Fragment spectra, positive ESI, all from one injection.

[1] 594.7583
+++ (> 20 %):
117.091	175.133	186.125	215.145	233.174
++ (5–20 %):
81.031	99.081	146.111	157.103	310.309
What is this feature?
By mass alone: 117.091 C6H13O2+, 99.081 C6H11O+. Eluted at 9.1 min.

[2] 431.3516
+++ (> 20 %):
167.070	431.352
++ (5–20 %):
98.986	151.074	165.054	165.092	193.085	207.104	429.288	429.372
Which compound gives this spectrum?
Ion formula probably C28H47O3+. A better scan would help confirm this. (p = 0.88). Eluted at 9.1 min.
Peak assignments: 151.074 C9H11O2+ | 165.054 C9H9O3+ | 167.070 C9H11O3+ | 193.085 C11H13O3+ | 431.352 precursor

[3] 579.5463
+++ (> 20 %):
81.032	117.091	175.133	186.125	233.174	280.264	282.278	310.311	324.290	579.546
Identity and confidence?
C36H71N2O3+; most likely C36H70N2O3 as [M+H]+. No structure assigned. A better scan would help confirm this. (p = 0.78). Eluted at 9.1 min.
Peak assignments: 117.091 C6H13O2+ | 175.133 C9H19O3+ | 280.264 C18H34NO+ | 282.278 C18H36NO+ | 310.311 C20H40NO+ | 324.290 C20H38NO2+ | 579.546 precursor
Possible structures for C36H70N2O3 [M+H]+ (probability): CCCCCCCCCCCCCCCC(=O)NCCN(C(C)=O)C(=O)CCCCCCCCCCCCCCC (in silico) 10% | none of these 90%

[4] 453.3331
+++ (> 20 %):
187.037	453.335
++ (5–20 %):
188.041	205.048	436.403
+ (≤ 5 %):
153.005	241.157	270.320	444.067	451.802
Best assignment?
Ion formula probably C30H45O3+. A better scan would help confirm this. Eluted at 9.1 min.

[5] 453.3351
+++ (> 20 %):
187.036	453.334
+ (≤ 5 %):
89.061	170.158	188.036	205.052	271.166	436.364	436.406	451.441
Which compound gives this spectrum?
Ion formula probably C28H46NaO3+. Another ion of the same compound would help confirm this. (p = 0.69). Eluted at 9.1 min.
Peak assignments: 187.036 C9H8NaO3+ | 271.166 C16H24NaO2+ | 453.334 precursor

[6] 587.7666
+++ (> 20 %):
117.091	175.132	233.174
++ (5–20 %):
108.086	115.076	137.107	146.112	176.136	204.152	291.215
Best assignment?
By mass alone: 137.107 C8H13N2+, 115.076 C6H11O2+. Eluted at 9.1 min.

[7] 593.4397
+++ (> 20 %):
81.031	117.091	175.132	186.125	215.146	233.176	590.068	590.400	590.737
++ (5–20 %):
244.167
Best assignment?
Not annotated. Eluted at 9.1 min.

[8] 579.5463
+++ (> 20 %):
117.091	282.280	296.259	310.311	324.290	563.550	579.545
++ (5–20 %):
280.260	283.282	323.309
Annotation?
C36H71N2O3+; most likely C36H70N2O3 as [M+H]+. No structure assigned. (p = 0.76). Eluted at 9.1 min.
Peak assignments: 117.091 C6H13O2+ | 282.280 C18H36NO+ | 296.259 C18H34NO2+ | 310.311 C20H40NO+ | 324.290 C20H38NO2+ | 579.545 precursor
Possible structures for C36H70N2O3 [M+H]+ (probability): CCCCCCCCCCCCCCCC(=O)NCCN(C(C)=O)C(=O)CCCCCCCCCCCCCCC (in silico) 15% | none of these 85%

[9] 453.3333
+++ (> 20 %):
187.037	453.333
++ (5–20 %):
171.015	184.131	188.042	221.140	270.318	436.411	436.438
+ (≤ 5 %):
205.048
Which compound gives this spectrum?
Ion formula probably C30H45O3+. A better scan would help confirm this. Eluted at 9.1 min.

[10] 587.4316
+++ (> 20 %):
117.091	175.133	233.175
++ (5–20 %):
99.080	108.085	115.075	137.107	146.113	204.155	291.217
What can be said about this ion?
Ion formula probably C36H59O6+. A better scan would help confirm this. (p = 0.82). Eluted at 9.1 min.
Peak assignments: 99.080 C6H11O+ | 115.075 C6H11O2+ | 117.091 C6H13O2+ | 175.133 C9H19O3+ | 233.175 C12H25O4+ | 291.217 C15H31O5+

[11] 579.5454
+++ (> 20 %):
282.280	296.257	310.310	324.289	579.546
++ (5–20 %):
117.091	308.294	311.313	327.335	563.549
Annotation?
C36H71N2O3+; most likely C36H70N2O3 as [M+H]+. No structure assigned. (p = 0.76). Eluted at 9.1 min.
Peak assignments: 117.091 C6H13O2+ | 282.280 C18H36NO+ | 296.257 C18H34NO2+ | 308.294 C20H38NO+ | 310.310 C20H40NO+ | 324.289 C20H38NO2+ | 327.335 C20H43N2O+ | 579.546 precursor
Possible structures for C36H70N2O3 [M+H]+ (probability): CCCCCCCCCCCCCCCC(=O)NCCN(C(C)=O)C(=O)CCCCCCCCCCCCCCC (in silico) 15% | none of these 85%

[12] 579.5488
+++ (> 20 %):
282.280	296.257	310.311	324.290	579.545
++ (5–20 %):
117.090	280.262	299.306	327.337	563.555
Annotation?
C36H71N2O3+; most likely C36H70N2O3 as [M+H]+. No structure assigned. (p = 0.77). Eluted at 9.1 min.
Peak assignments: 117.090 C6H13O2+ | 280.262 C18H34NO+ | 282.280 C18H36NO+ | 296.257 C18H34NO2+ | 299.306 C18H39N2O+ | 310.311 C20H40NO+ | 324.290 C20H38NO2+ | 327.337 C20H43N2O+ | 579.545 precursor
Possible structures for C36H70N2O3 [M+H]+ (probability): CCCCCCCCCCCCCCCC(=O)NCCN(C(C)=O)C(=O)CCCCCCCCCCCCCCC (in silico) 13% | CCCCCCCCCCCCCCCC(=O)N(CCNC(C)=O)C(=O)CCCCCCCCCCCCCCC (in silico) 3% | none of these 84%

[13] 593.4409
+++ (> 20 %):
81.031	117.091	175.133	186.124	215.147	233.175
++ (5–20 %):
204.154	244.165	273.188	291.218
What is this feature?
By mass alone: 117.091 C6H13O2+. Eluted at 9.1 min.

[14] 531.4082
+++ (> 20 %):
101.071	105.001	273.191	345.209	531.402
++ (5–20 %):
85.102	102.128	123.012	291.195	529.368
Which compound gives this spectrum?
By mass alone: 102.128 C6H16N+, 101.071 C4H9N2O+, 85.102 C6H13+. Eluted at 9.1 min.

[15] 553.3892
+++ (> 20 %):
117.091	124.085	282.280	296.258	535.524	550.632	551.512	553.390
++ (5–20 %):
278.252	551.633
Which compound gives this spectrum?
Composition C30H58NaO5S+; not identified further. Another ion of the same compound would help confirm this. Much of the strong signal is not assigned to this ion. Eluted at 9.1 min.

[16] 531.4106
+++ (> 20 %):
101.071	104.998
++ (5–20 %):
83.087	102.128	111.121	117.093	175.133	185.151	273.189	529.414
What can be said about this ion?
Composition C30H59O5S+; not identified further. A better scan would help confirm this. Much of the strong signal is not assigned to this ion. Eluted at 9.2 min.

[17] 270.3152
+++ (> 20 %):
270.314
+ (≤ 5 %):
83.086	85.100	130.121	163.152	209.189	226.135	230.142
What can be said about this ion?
Ion formula probably C18H40N+. Eluted at 9.2 min.

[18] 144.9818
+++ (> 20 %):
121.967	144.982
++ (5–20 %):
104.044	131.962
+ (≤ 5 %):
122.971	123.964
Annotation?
Reads as inorganic or metal-containing ion. (p = 0.80). Eluted at 9.2 min.

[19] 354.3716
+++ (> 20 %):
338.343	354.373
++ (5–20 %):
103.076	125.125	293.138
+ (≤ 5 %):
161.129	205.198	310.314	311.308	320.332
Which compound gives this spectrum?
Ion formula probably C23H48NO+. A better scan would help confirm this. (p = 0.78). Eluted at 9.2 min.
Peak assignments: 320.332 C22H42N+ (loss of CH6O) | 338.343 C22H44NO+ (loss of CH4) | 354.373 precursor

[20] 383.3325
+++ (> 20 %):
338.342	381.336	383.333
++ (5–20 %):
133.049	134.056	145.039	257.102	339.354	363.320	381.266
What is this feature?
Ion formula probably C27H43O+. A better scan would help confirm this. Much of the strong signal is not assigned to this ion. Eluted at 9.2 min.

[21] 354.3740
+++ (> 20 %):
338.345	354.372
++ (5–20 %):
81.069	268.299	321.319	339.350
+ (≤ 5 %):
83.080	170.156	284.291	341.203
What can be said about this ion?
Ion formula probably C23H48NO+. Eluted at 9.2 min.

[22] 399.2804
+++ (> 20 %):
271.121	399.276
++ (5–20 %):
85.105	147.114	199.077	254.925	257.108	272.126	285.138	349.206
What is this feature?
Ion formula probably C28H35N2+. A better scan would help confirm this. Eluted at 9.3 min.

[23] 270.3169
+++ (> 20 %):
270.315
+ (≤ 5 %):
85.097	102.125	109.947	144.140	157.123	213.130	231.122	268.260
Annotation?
Ion formula probably C18H40N+. A better scan would help confirm this. Eluted at 9.3 min.

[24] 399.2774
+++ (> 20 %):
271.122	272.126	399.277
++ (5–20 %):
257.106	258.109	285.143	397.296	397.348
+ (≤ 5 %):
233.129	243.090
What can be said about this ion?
C28H35N2+; most likely C28H34N2 as [M+H]+. No structure assigned. A better scan would help confirm this. (p = 0.74). Eluted at 9.3 min.
Peak assignments: 243.090 C17H11N2+ | 257.106 C18H13N2+ | 271.122 C19H15N2+ | 399.277 precursor
Possible structures for C28H34N2 [M+H]+ (probability): Cc1c(C(C)(C)C)c(C=Cc2c(C(C)(C)C)c(C)c3ccccn23)n2ccccc12 15% | N,N-dipentyl-1-phenyl-9H-carbazol-2-amine, CCCCCN(CCCCC)c1ccc2c([nH]c3ccccc32)c1-c1ccccc1 8% | 2-(9H-carbazol-1-yl)-N,N-dipentylaniline, CCCCCN(CCCCC)c1ccccc1-c1cccc2c1[nH]c1ccccc12 6% | none of these 71%

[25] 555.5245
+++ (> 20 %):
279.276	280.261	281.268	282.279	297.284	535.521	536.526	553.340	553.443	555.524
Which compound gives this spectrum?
Unknown. Eluted at 9.3 min.

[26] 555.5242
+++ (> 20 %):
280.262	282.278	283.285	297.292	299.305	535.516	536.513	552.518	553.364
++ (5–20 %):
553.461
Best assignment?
Losses from the precursor: HF to 535.516. Eluted at 9.3 min.

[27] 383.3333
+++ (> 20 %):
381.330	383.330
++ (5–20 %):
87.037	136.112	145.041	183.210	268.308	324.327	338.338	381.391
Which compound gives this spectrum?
By mass alone: 136.112 C9H14N+. Eluted at 9.3 min.

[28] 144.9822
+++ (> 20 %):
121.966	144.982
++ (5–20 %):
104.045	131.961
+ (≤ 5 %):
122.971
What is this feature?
Reads as inorganic or metal-containing ion. (p = 0.80). Eluted at 9.4 min.

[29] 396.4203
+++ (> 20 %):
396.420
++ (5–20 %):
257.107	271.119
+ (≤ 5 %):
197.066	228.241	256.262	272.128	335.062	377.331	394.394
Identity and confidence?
Ion formula probably C26H54NO+. A better scan would help confirm this. Eluted at 9.4 min.

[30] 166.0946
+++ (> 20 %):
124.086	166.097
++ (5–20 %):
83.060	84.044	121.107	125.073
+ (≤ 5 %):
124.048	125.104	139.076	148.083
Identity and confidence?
C8H12N3O+; most likely C8H11N3O as [M+H]+. No structure assigned. (p = 0.89). Eluted at 9.4 min.
Peak assignments: 83.060 C4H7N2+ (loss of C4H5NO) | 84.044 C4H6NO+ (loss of C4H6N2) | 124.086 C6H10N3+ (loss of C2H2O) | 166.097 precursor
Possible structures for C8H11N3O [M+H]+ (probability): CC(=O)Nc1ccc(C)c(N)n1 (in silico) 8% | CC(=O)Nc1cc(C)cc(N)n1 (in silico) 4% | CC(=O)Nc1nc(N)ccc1C (in silico) 3% | none of these 85%

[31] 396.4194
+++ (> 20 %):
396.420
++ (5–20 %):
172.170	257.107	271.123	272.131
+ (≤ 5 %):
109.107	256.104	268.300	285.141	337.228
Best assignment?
Ion formula probably C26H54NO+. A better scan would help confirm this. Eluted at 9.4 min.

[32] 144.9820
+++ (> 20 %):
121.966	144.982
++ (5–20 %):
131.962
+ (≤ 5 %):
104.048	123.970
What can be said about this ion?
Reads as inorganic or metal-containing ion. (p = 0.80). Eluted at 9.4 min.

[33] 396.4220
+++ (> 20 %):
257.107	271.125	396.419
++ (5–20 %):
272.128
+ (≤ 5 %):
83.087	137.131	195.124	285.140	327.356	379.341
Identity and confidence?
Ion formula probably C26H54NO+. A better scan would help confirm this. Eluted at 9.4 min.

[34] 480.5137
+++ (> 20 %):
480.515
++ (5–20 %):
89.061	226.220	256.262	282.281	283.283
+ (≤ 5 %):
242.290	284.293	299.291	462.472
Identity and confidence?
Ion formula probably C32H66NO+. Eluted at 9.4 min.

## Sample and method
Mass spectrometer: maXis
Study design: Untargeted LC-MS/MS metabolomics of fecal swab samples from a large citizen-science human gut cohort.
Run details: run type: blank
Title: AmericanGut3K dataset
